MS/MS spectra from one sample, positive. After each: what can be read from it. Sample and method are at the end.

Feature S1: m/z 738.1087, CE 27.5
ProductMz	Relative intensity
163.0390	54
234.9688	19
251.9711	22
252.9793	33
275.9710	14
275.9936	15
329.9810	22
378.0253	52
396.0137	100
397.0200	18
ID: Unknown.

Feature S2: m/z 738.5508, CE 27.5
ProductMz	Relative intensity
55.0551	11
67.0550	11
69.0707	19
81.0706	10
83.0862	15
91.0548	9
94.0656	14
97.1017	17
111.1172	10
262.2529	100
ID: Tentatively the lipid HexCer 36:4;O3 (C42H75NO9, [M+H]+).
Annotated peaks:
- m/z 262.2529 C18H32N+
- m/z 111.1172 C8H15+
- m/z 97.1017 C7H13+
- m/z 94.0656 C6H8N+
- m/z 91.0548 C7H7+
- m/z 83.0862 C6H11+
- m/z 81.0706 C6H9+
- m/z 69.0707 C5H9+
- m/z 67.0550 C5H7+
- m/z 55.0551 C4H7+

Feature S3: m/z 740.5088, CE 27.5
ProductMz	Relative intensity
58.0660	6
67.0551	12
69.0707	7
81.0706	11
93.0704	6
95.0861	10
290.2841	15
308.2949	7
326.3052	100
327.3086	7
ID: By mass alone: 95.0861 C7H11+, 93.0704 C7H9+, 81.0706 C6H9+. Tentative formulas, best first: C44H70NO8+, score 0.15.

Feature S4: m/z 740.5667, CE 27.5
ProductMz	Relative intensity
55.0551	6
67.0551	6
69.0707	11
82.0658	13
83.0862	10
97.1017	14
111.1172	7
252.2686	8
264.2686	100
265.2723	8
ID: Ion formula probably C42H78NO9+.
Annotated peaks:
- m/z 264.2686 C18H34N+
- m/z 252.2686 C17H34N+
- m/z 111.1172 C8H15+
- m/z 97.1017 C7H13+
- m/z 83.0862 C6H11+
- m/z 82.0658 C5H8N+
- m/z 69.0707 C5H9+
- m/z 67.0551 C5H7+
- m/z 55.0551 C4H7+

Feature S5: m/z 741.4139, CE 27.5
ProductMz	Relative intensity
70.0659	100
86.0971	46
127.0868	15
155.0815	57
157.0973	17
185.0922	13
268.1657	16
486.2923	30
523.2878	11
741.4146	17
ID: By mass alone: 157.0973 C7H13N2O2+, 155.0815 C7H11N2O2+, 127.0868 C6H11N2O+, 86.0971 C5H12N+. Often a marker: 86.0971 (leucine or isoleucine immonium); isomers are possible.

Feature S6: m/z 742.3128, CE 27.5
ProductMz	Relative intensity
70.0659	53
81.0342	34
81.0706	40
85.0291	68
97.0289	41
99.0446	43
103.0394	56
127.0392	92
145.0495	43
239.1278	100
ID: Ion formula probably C31H52NO19+.
Annotated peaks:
- m/z 239.1278 C13H19O4+
- m/z 145.0495 C6H9O4+
- m/z 127.0392 C6H7O3+
- m/z 103.0394 C4H7O3+
- m/z 99.0446 C5H7O2+
- m/z 97.0289 C5H5O2+
- m/z 85.0291 C4H5O2+
- m/z 81.0706 C6H9+
- m/z 81.0342 C5H5O+

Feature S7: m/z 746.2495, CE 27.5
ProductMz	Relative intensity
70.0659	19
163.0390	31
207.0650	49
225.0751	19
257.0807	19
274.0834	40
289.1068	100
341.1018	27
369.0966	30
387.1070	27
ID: Ion formula probably C32H44NO19+.
Annotated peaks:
- m/z 369.0966 C20H17O7+
- m/z 341.1018 C19H17O6+
- m/z 289.1068 C16H17O5+
- m/z 274.0834 C15H14O5+•
- m/z 257.0807 C15H13O4+
- m/z 207.0650 C11H11O4+
- m/z 163.0390 C9H7O3+

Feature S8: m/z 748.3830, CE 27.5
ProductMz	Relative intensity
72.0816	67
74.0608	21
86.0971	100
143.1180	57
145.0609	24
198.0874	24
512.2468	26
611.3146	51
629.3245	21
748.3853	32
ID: By mass alone: 145.0609 C5H9N2O3+, 143.1180 C7H15N2O+, 86.0971 C5H12N+.
